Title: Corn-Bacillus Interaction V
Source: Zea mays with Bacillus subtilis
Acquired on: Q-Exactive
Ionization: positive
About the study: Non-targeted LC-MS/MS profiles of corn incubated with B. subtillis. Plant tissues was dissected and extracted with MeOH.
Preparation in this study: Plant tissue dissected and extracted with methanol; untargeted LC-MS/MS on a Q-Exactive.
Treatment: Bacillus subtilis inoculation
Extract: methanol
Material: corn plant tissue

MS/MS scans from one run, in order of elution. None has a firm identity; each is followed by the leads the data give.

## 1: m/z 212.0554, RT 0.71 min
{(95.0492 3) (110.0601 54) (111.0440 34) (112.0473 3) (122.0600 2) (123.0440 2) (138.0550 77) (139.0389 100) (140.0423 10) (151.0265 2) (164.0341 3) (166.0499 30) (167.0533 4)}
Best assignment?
Precursor loses CH2O2 to 166.0499, C2H2O3 to 138.0550. Peaks explained: 139.0389 C7H7O3+, 138.0550 C7H8NO2+, 111.0440 C6H7O2+, 110.0601 C6H8NO+. [M+H]+ of C9H9NO5, probably DIMBOA, COc1ccc2c(c1)OC(O)C(=O)N2O.
Chance of each structure for C9H9NO5 [M+H]+: DIMBOA, COc1ccc2c(c1)OC(O)C(=O)N2O, p=0.74 | 2,5-dihydroxy-7-methoxy-4H-1,4-benzoxazin-3-one, COc1cc(O)c2c(c1)OC(O)C(=O)N2, p=0.03 | none of these, p=0.23

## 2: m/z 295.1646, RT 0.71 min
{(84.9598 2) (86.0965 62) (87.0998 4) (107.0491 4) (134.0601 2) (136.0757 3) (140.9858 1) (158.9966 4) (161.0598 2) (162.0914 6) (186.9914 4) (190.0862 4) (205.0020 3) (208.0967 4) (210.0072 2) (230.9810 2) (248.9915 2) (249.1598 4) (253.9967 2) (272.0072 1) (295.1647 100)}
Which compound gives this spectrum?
Tentatively Ile-Tyr, CCC(C)C(N)C(=O)NC(Cc1ccc(O)cc1)C(=O)O or a related isomer (C15H22N2O4, [M+H]+). Class: Carboxylic acids and derivatives.
Chance of each structure for C15H22N2O4 [M+H]+: H-Leu-Tyr-OH, CC(C)CC(N)C(=O)NC(Cc1ccc(O)cc1)C(=O)O, p=0.15 | Ile-Tyr, CCC(C)C(N)C(=O)NC(Cc1ccc(O)cc1)C(=O)O, p=0.05 | none of these, p=0.80

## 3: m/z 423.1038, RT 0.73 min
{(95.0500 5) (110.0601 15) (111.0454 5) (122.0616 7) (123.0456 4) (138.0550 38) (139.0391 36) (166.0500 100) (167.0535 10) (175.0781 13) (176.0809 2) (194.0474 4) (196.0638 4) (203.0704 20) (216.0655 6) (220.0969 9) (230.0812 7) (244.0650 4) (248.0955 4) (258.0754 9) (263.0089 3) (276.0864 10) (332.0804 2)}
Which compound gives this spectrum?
Tentatively DIMBOA, COc1ccc2c(c1)OC(O)C(=O)N2O (C9H9NO5, [2M+H]+). This ion alone may not settle the call.

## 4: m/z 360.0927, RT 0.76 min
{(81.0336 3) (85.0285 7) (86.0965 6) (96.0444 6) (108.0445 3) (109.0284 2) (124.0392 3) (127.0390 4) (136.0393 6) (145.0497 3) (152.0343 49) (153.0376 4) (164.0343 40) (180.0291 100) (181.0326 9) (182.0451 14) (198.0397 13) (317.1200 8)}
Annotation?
Precursor loses C6H10O5 to 198.0397, C6H12O6 to 180.0291. Tentatively TRIBOA-glucoside, O=C1C(OC2OC(CO)C(O)C(O)C2O)Oc2cc(O)ccc2N1O or a related isomer (C14H17NO10, [M+H]+).
Chance of each structure for C14H17NO10 [M+H]+: TRIBOA-glucoside, O=C1C(OC2OC(CO)C(O)C(O)C2O)Oc2cc(O)ccc2N1O, p=0.54 | none of these, p=0.46

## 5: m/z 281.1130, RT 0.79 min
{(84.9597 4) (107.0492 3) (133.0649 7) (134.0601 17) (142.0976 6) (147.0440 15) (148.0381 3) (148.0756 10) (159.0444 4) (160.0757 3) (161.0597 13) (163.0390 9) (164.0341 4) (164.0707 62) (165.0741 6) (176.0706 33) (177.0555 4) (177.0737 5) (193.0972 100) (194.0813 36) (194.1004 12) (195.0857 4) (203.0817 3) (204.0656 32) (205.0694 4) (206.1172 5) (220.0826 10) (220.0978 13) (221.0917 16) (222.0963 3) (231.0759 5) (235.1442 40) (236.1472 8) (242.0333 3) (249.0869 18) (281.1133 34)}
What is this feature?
Precursor loses CH4O to 249.0869, C2H4O2 to 221.0917. Best ion formula, uncertain: C13H17N2O5+.

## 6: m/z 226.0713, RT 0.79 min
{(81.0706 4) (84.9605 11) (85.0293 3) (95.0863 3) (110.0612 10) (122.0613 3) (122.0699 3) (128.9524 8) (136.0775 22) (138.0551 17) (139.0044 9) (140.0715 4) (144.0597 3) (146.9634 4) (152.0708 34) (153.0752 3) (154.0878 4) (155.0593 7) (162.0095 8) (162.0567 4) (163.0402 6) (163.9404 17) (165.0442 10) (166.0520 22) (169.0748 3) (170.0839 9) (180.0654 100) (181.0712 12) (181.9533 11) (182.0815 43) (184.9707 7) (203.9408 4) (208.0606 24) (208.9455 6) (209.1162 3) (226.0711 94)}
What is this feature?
Precursor loses H2O to 208.0606, CO2 to 182.0815, CH2O2 to 180.0654, C2H2O3 to 152.0708. C10H12NO5+; most likely C10H11NO5 as [M+H]+. No structure assigned.

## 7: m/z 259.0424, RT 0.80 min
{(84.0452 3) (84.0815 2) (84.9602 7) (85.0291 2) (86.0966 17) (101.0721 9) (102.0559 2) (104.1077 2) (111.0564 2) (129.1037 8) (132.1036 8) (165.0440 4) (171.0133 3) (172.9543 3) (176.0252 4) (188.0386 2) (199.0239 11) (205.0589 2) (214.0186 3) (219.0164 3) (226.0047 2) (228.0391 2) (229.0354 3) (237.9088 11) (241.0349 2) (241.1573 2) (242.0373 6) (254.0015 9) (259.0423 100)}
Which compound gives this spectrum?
Small ions: 85.0291 C4H5O2+.

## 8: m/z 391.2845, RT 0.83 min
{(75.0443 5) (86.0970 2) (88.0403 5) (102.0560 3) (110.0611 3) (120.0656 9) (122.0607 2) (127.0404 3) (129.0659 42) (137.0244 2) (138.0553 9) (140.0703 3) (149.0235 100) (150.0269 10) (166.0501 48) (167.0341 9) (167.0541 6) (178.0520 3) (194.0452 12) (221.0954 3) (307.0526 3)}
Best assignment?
Fragment formulas: 167.0341 C8H7O4+, 149.0235 C8H5O3+, 75.0443 C3H7O2+. Tentatively Dioctyl Phthalate, CCCCCCCCOC(=O)c1ccccc1C(=O)OCCCCCCCC or a related isomer (C24H38O4, [M+H]+). Some main peaks are unassigned, so the spectrum may be mixed.

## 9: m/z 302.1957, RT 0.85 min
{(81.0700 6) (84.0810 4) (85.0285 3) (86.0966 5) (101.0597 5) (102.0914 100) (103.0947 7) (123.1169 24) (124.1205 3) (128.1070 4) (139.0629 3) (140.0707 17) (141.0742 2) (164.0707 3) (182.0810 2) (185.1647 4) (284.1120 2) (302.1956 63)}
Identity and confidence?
Tentatively CC1(C)CC(OC(=O)CCC(=O)O)CC(C)(C)N1CCO (C15H27NO5, [M+H]+).
Chance of each structure for C15H27NO5 [M+H]+: CC1(C)CC(OC(=O)CCC(=O)O)CC(C)(C)N1CCO, p=0.63 | CC1(C)CC(O)CC(C)(C)N1CCOC(=O)CCC(=O)O, p=0.05 | CCON1C(C)(C)CC(OC(=O)CCC(=O)O)CC1(C)C, p=0.04 | CC(O)N1C(C)(C)CC(OC(=O)CCC(=O)O)CC1(C)C, p=0.03 | none of these, p=0.25

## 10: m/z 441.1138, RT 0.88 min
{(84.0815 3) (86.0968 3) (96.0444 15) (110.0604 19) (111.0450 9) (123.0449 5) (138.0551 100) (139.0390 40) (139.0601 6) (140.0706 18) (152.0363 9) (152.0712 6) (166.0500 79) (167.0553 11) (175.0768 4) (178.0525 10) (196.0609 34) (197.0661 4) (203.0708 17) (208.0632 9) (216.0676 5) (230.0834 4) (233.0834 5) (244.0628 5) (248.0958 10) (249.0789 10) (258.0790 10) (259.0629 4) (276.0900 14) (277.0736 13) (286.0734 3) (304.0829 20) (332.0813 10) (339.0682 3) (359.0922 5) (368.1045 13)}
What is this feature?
Small ions: 152.0712 C8H10NO2+, 111.0450 C6H7O2+, 110.0604 C6H8NO+. Ranked ion formulas (unconfirmed): C18H21N2O11+ (score 0.42, explains 96%).

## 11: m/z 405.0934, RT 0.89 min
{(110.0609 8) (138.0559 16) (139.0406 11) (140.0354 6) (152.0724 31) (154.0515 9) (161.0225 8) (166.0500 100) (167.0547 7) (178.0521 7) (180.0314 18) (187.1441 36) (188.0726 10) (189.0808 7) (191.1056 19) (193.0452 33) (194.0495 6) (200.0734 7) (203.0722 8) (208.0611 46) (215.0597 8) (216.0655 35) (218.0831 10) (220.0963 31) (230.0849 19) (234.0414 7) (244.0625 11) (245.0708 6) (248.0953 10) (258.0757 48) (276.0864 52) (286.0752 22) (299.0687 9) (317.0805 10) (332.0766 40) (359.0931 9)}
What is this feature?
Likely calcium adduct ion: CaC15H22N2O7Na+.

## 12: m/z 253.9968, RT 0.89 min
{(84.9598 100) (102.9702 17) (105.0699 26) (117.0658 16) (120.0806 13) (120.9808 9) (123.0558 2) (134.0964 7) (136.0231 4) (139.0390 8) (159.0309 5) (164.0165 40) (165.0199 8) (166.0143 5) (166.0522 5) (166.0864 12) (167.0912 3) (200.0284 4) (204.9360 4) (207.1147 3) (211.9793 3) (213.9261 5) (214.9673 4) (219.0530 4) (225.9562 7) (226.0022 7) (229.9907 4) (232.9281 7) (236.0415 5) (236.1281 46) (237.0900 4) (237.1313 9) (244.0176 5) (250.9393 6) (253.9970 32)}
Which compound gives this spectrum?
Reads as metal adduct ion. A better scan would help confirm this.

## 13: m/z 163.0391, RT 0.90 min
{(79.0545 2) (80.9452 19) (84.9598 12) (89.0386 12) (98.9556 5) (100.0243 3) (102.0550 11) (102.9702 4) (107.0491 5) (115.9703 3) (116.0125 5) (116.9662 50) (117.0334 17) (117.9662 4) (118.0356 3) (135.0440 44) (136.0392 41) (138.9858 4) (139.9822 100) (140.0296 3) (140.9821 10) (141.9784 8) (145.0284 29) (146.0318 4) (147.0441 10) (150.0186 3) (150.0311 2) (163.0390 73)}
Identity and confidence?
Precursor loses H2O to 145.0284, CO to 135.0440, CH2O2 to 117.0334, C2H2O3 to 89.0386. Best ion formula, uncertain: C9H7O3+. Some main peaks are unassigned, so the spectrum may be mixed.

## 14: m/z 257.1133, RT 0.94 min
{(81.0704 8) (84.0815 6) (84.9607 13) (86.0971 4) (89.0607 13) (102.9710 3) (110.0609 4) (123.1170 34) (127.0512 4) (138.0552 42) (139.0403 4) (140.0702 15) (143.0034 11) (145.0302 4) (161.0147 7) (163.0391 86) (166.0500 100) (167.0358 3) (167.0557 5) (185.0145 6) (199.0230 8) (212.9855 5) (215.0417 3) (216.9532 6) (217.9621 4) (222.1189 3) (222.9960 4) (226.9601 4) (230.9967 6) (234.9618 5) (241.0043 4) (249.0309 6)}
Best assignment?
Precursor loses C3H9NO2 to 166.0500. Best ion formula, uncertain: C11H17N2O5+. A better scan would help confirm this.

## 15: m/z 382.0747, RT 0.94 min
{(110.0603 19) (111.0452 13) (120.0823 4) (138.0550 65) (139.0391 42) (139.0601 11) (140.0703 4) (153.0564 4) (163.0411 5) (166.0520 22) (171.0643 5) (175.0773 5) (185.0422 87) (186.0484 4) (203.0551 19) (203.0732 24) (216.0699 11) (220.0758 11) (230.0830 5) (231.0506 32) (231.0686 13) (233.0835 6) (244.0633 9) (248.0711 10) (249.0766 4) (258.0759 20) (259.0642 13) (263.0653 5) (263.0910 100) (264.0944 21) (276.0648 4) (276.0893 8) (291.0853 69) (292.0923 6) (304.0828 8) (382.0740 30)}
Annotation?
C14H17NNaO10+; most likely C14H17NO10 as [M+Na]+. No structure assigned. This ion alone may not settle the call.

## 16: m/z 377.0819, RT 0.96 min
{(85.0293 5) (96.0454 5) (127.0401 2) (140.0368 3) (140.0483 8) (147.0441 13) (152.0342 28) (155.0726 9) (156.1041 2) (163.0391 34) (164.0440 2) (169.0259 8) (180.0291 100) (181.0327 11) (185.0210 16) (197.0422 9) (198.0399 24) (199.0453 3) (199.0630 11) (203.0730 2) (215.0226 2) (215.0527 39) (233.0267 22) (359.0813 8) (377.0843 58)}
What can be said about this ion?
Fragments: 233.0267 C6H10NaO8+, 215.0527 C7H12NaO6+, 163.0391 C9H7O3+. Best ion formula, uncertain: C16H18NaO9+.
